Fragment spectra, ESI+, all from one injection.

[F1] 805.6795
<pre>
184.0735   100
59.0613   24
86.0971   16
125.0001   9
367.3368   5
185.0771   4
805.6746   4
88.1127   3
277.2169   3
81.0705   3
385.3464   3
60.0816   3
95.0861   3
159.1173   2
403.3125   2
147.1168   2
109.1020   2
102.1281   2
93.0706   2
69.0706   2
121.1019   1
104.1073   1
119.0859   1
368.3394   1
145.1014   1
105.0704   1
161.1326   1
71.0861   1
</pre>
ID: Tentative composition C45H94N2O7P+. Retention 641 s.
Peak assignments: 805.6746 precursor; 367.3368 C27H43+; 125.0001 C2H6O4P+; 86.0971 C5H12N+; 59.0613 C2H7N2+

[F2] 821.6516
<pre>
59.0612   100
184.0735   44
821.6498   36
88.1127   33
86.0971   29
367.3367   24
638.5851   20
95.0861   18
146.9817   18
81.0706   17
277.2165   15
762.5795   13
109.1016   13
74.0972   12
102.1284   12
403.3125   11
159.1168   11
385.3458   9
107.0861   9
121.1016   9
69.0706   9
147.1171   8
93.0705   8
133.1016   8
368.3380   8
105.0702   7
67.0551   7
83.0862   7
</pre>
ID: Tentatively the lipid SM 41:2;O2 (C46H91N2O6P, [M+Na]+). Retention 640 s.
Peak assignments: 821.6498 precursor; 762.5795 C43H82NNaO6P+ (loss of C3H9N); 159.1168 C12H15+; 147.1171 C11H15+; 133.1016 C10H13+; 121.1016 C9H13+; 109.1016 C8H13+; 107.0861 C8H11+; 105.0702 C8H9+; 102.1284 C6H16N+; 95.0861 C7H11+; 93.0705 C7H9+; 88.1127 C5H14N+; 86.0971 C5H12N+; 83.0862 C6H11+; 81.0706 C6H9+; 74.0972 C4H12N+; 69.0706 C5H9+; 67.0551 C5H7+; 59.0612 C2H7N2+

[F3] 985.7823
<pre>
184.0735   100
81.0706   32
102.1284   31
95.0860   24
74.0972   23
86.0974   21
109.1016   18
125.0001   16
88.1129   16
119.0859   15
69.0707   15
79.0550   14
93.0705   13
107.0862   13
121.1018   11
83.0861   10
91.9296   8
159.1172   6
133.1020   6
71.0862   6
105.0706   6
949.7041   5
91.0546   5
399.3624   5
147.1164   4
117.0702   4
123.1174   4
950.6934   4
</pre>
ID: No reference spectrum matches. No confident formula. By mass alone: 159.1172 C12H15+, 133.1020 C10H13+, 121.1018 C9H13+, 119.0859 C9H11+, 109.1016 C8H13+, 107.0862 C8H11+, 105.0706 C8H9+, 102.1284 C6H16N+, 95.0860 C7H11+, 93.0705 C7H9+, 91.0546 C7H7+, 88.1129 C5H14N+, 86.0974 C5H12N+, 83.0861 C6H11+, 81.0706 C6H9+, 79.0550 C6H7+, 74.0972 C4H12N+, 71.0862 C5H11+, 69.0707 C5H9+. Retention 636 s.

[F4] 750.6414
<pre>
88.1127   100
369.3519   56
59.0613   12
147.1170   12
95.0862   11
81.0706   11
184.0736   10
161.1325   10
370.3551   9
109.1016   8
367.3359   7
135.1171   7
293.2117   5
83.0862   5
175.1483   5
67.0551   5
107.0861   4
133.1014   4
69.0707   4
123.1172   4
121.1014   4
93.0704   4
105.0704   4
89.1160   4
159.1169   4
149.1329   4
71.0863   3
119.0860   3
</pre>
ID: Tentative composition C49H84NO4+. Retention 640 s.
Peak assignments: 369.3519 C27H45+; 367.3359 C27H43+; 293.2117 C18H29O3+; 175.1483 C13H19+; 161.1325 C12H17+; 147.1170 C11H15+; 135.1171 C10H15+; 133.1014 C10H13+; 123.1172 C9H15+; 121.1014 C9H13+; 109.1016 C8H13+; 107.0861 C8H11+; 95.0862 C7H11+; 93.0704 C7H9+; 83.0862 C6H11+; 81.0706 C6H9+; 69.0707 C5H9+; 67.0551 C5H7+

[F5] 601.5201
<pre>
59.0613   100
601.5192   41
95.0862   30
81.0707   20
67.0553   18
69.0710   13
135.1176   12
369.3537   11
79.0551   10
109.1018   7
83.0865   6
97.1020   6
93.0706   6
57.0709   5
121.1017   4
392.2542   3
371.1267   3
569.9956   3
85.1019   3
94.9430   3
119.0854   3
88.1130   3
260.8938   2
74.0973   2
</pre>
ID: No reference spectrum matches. No confident formula. By mass alone: 135.1176 C10H15+, 109.1018 C8H13+, 97.1020 C7H13+, 95.0862 C7H11+, 93.0706 C7H9+, 83.0865 C6H11+, 81.0707 C6H9+, 79.0551 C6H7+, 69.0710 C5H9+, 67.0553 C5H7+, 59.0613 C2H7N2+. Retention 636 s.

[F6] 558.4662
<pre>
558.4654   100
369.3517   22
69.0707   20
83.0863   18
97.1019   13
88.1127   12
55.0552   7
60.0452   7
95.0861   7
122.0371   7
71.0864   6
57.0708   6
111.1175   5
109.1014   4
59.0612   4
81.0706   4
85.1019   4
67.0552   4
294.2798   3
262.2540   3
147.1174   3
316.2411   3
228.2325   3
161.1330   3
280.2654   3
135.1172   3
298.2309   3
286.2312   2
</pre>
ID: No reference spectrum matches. Tentative formulas, best first: C39H60NO+ (score 0.40, explains 91%). By mass alone: 161.1330 C12H17+, 147.1174 C11H15+, 135.1172 C10H15+, 111.1175 C8H15+, 109.1014 C8H13+, 97.1019 C7H13+, 95.0861 C7H11+, 88.1127 C5H14N+, 85.1019 C6H13+, 83.0863 C6H11+, 81.0706 C6H9+, 71.0864 C5H11+, 69.0707 C5H9+, 67.0552 C5H7+, 60.0452 C2H6NO+, 59.0612 C2H7N2+, 57.0708 C4H9+, 55.0552 C4H7+. Retention 638 s.

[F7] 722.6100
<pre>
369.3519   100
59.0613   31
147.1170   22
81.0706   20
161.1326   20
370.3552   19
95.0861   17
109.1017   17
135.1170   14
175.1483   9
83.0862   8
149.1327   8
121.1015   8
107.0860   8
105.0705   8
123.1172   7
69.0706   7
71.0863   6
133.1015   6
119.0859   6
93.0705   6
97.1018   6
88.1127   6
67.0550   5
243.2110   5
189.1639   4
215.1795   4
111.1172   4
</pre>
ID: Likely the lipid CE 20:4;O2 (C47H76O4, [M+NH4]+). Retention 639 s.
Peak assignments: 369.3519 C27H45+; 243.2110 C18H27+; 215.1795 C16H23+; 189.1639 C14H21+; 175.1483 C13H19+; 161.1326 C12H17+; 149.1327 C11H17+; 147.1170 C11H15+; 135.1170 C10H15+; 133.1015 C10H13+; 123.1172 C9H15+; 121.1015 C9H13+; 119.0859 C9H11+; 111.1172 C8H15+; 109.1017 C8H13+; 107.0860 C8H11+; 105.0705 C8H9+; 97.1018 C7H13+; 95.0861 C7H11+; 93.0705 C7H9+; 83.0862 C6H11+; 81.0706 C6H9+; 71.0863 C5H11+; 69.0706 C5H9+; 67.0550 C5H7+

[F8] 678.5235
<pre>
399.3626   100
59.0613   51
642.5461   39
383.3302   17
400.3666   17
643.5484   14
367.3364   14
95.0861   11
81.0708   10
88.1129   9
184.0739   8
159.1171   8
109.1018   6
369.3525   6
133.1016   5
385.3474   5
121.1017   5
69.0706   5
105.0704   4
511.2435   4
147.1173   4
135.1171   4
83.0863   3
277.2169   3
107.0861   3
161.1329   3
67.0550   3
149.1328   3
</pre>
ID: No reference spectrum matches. No confident formula. By mass alone: 159.1171 C12H15+, 133.1016 C10H13+, 109.1018 C8H13+, 95.0861 C7H11+, 88.1129 C5H14N+, 81.0708 C6H9+, 59.0613 C2H7N2+. Retention 635 s.

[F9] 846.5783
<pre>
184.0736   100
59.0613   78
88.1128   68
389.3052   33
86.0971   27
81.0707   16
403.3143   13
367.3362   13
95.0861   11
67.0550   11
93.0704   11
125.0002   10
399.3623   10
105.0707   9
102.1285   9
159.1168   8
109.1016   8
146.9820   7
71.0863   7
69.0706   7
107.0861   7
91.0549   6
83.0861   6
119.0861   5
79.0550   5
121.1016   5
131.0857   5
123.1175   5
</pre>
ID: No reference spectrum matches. No confident formula. By mass alone: 159.1168 C12H15+, 121.1016 C9H13+, 119.0861 C9H11+, 109.1016 C8H13+, 107.0861 C8H11+, 105.0707 C8H9+, 102.1285 C6H16N+, 95.0861 C7H11+, 93.0704 C7H9+, 91.0549 C7H7+, 88.1128 C5H14N+, 86.0971 C5H12N+, 83.0861 C6H11+, 81.0707 C6H9+, 79.0550 C6H7+, 71.0863 C5H11+, 69.0706 C5H9+, 67.0550 C5H7+, 59.0613 C2H7N2+. Retention 638 s.

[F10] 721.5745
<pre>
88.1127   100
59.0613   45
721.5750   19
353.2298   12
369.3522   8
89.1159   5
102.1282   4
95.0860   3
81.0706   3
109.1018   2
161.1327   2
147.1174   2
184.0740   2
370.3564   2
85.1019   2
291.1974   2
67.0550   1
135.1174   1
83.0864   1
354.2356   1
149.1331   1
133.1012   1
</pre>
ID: Tentative composition C47H77O5+. This ion alone may not settle the call. Much of the strong signal is not assigned to this ion. Retention 634 s.

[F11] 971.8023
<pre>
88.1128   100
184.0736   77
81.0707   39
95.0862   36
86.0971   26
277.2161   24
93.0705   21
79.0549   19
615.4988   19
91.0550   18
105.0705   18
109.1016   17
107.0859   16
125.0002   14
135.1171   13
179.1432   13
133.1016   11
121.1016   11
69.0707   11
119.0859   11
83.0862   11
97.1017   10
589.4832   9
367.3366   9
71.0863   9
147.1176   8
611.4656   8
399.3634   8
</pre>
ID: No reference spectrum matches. No confident formula. By mass alone: 147.1176 C11H15+, 135.1171 C10H15+, 133.1016 C10H13+, 121.1016 C9H13+, 119.0859 C9H11+, 109.1016 C8H13+, 107.0859 C8H11+, 105.0705 C8H9+, 97.1017 C7H13+, 95.0862 C7H11+, 93.0705 C7H9+, 91.0550 C7H7+, 88.1128 C5H14N+, 86.0971 C5H12N+, 83.0862 C6H11+, 81.0707 C6H9+, 79.0549 C6H7+, 71.0863 C5H11+, 69.0707 C5H9+. Possible markers: 91.0550 (benzyl or tropylium). Retention 638 s.

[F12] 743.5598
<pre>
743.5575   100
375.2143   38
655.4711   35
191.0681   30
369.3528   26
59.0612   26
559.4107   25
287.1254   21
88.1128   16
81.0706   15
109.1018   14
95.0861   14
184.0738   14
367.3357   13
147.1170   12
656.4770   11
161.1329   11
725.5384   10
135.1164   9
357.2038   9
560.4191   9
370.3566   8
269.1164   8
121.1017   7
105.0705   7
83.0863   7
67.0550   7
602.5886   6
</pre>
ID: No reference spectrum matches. No confident formula. By mass alone: 161.1329 C12H17+, 147.1170 C11H15+, 121.1017 C9H13+, 109.1018 C8H13+, 105.0705 C8H9+, 95.0861 C7H11+, 88.1128 C5H14N+, 83.0863 C6H11+, 81.0706 C6H9+, 67.0550 C5H7+, 59.0612 C2H7N2+. Retention 636 s.

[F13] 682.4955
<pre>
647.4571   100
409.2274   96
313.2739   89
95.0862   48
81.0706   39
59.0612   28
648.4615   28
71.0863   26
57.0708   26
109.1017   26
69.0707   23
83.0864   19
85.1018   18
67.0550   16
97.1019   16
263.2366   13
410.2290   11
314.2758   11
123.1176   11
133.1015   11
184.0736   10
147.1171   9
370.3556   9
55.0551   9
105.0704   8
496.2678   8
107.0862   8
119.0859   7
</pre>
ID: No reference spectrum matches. No confident formula. By mass alone: 147.1171 C11H15+, 133.1015 C10H13+, 123.1176 C9H15+, 119.0859 C9H11+, 109.1017 C8H13+, 107.0862 C8H11+, 105.0704 C8H9+, 97.1019 C7H13+, 95.0862 C7H11+, 85.1018 C6H13+, 83.0864 C6H11+, 81.0706 C6H9+, 71.0863 C5H11+, 69.0707 C5H9+, 67.0550 C5H7+, 59.0612 C2H7N2+, 57.0708 C4H9+, 55.0551 C4H7+. Retention 638 s.

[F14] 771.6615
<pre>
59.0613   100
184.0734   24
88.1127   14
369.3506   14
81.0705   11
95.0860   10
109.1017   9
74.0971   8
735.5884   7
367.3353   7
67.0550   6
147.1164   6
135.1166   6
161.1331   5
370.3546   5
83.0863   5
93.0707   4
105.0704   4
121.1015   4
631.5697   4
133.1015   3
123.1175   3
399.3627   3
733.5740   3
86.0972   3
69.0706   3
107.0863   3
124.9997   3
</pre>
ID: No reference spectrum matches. No confident formula. By mass alone: 109.1017 C8H13+, 95.0860 C7H11+, 88.1127 C5H14N+, 81.0705 C6H9+, 74.0971 C4H12N+, 67.0550 C5H7+, 59.0613 C2H7N2+. Retention 634 s.

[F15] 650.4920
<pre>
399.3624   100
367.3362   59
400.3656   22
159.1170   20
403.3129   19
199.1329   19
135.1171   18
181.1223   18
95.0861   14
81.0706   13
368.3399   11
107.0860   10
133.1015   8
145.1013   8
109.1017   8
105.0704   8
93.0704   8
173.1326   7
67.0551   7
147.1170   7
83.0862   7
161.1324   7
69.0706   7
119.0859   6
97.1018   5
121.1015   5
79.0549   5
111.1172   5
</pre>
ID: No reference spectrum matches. No confident formula. By mass alone: 159.1170 C12H15+, 147.1170 C11H15+, 145.1013 C11H13+, 135.1171 C10H15+, 133.1015 C10H13+, 121.1015 C9H13+, 119.0859 C9H11+, 109.1017 C8H13+, 107.0860 C8H11+, 105.0704 C8H9+, 97.1018 C7H13+, 95.0861 C7H11+, 93.0704 C7H9+, 83.0862 C6H11+, 81.0706 C6H9+, 69.0706 C5H9+, 67.0551 C5H7+. Retention 634 s.

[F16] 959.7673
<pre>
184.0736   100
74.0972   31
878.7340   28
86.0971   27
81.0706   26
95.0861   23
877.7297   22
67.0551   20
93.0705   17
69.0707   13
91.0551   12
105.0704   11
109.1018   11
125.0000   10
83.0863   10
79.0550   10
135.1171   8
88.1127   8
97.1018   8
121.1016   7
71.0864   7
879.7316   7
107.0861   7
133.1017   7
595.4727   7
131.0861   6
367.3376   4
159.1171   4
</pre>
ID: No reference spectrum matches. No confident formula. By mass alone: 135.1171 C10H15+, 133.1017 C10H13+, 131.0861 C10H11+, 121.1016 C9H13+, 109.1018 C8H13+, 107.0861 C8H11+, 105.0704 C8H9+, 97.1018 C7H13+, 95.0861 C7H11+, 93.0705 C7H9+, 91.0551 C7H7+, 88.1127 C5H14N+, 86.0971 C5H12N+, 83.0863 C6H11+, 81.0706 C6H9+, 79.0550 C6H7+, 74.0972 C4H12N+, 71.0864 C5H11+, 69.0707 C5H9+, 67.0551 C5H7+. Retention 635 s.

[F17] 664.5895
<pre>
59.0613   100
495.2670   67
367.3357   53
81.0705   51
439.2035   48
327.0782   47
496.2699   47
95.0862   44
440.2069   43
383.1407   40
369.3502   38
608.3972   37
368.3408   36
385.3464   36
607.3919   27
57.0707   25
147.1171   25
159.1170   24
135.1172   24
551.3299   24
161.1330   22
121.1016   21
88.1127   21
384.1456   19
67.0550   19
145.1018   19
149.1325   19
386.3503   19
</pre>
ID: Tentative composition C41H78NO5+. This spectrum alone may not be enough to confirm it. Much of the strong signal is not assigned to this ion. Retention 635 s.

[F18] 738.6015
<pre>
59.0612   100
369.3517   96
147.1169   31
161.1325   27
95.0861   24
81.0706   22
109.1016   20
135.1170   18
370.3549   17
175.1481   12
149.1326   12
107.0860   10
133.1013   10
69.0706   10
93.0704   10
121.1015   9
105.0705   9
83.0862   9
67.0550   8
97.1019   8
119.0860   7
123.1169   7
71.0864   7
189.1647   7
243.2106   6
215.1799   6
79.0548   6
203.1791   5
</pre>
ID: Composition C47H80NO5+; not identified further. Class: Steroids and steroid derivatives. Retention 636 s.
Peak assignments: 369.3517 C27H45+; 243.2106 C18H27+; 215.1799 C16H23+; 203.1791 C15H23+; 189.1647 C14H21+; 175.1481 C13H19+; 161.1325 C12H17+; 149.1326 C11H17+; 147.1169 C11H15+; 135.1170 C10H15+; 133.1013 C10H13+; 123.1169 C9H15+; 121.1015 C9H13+; 119.0860 C9H11+; 109.1016 C8H13+; 107.0860 C8H11+; 105.0705 C8H9+; 97.1019 C7H13+; 95.0861 C7H11+; 93.0704 C7H9+; 83.0862 C6H11+; 81.0706 C6H9+; 79.0548 C6H7+; 71.0864 C5H11+; 69.0706 C5H9+; 67.0550 C5H7+

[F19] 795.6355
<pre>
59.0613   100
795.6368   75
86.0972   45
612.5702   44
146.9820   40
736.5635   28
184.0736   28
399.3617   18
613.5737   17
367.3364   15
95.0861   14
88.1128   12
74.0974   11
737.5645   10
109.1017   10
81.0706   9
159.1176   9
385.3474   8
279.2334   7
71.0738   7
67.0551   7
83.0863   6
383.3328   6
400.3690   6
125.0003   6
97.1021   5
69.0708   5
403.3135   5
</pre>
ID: Likely the lipid SM 39:1;O2 (C44H89N2O6P, [M+Na]+). Retention 641 s.
Peak assignments: 795.6368 precursor; 736.5635 C41H80NNaO6P+ (loss of C3H9N); 383.3328 C27H43O+; 279.2334 C18H31O2+; 159.1176 C12H15+; 146.9820 C2H5NaO4P+; 109.1017 C8H13+; 97.1021 C7H13+; 95.0861 C7H11+; 88.1128 C5H14N+; 86.0972 C5H12N+; 83.0863 C6H11+; 81.0706 C6H9+; 74.0974 C4H12N+; 69.0708 C5H9+; 67.0551 C5H7+; 59.0613 C2H7N2+

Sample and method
Sample origin: Homo sapiens
Sample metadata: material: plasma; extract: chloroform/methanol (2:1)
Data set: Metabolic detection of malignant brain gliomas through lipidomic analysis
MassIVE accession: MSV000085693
